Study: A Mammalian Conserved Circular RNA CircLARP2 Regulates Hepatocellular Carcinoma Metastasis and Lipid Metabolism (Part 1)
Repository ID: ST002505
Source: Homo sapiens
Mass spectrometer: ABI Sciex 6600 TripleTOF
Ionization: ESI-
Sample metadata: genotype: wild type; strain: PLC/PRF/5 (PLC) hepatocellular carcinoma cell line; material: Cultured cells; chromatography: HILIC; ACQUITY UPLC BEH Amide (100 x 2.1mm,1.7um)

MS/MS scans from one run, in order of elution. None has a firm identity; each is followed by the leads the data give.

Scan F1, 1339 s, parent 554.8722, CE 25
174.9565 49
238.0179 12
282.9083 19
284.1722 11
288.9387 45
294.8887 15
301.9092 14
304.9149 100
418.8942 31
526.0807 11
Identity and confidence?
Reads as inorganic or metal-containing ion. Confidence 0.80.

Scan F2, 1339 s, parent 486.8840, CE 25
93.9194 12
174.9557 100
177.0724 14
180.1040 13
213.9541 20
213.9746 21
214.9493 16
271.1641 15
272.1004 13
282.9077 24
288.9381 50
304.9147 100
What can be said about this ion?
Reads as inorganic or metal-containing ion. Confidence 0.80.

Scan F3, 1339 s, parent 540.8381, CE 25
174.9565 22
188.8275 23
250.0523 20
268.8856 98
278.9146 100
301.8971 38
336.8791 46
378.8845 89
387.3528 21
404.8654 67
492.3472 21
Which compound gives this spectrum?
Reads as inorganic or metal-containing ion. Confidence 0.80.

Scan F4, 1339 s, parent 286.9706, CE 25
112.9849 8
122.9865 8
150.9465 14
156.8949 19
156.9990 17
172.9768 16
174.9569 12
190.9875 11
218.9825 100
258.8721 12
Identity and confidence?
Reads as inorganic or metal-containing ion. Confidence 0.80.

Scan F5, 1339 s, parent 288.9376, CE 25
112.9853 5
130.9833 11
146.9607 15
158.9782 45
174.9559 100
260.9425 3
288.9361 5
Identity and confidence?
Reads as inorganic or metal-containing ion. Confidence 0.80.

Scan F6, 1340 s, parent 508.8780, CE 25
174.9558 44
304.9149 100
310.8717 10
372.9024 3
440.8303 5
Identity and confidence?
Reads as inorganic or metal-containing ion. Confidence 0.80.

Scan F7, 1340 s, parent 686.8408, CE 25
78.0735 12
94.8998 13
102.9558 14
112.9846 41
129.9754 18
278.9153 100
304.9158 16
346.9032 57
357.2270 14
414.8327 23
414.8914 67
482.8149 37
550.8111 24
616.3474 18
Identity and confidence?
Reads as inorganic or metal-containing ion. Confidence 0.80.

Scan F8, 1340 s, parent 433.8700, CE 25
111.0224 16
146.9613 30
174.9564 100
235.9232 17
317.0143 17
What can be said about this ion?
Reads as inorganic or metal-containing ion. Confidence 0.65.
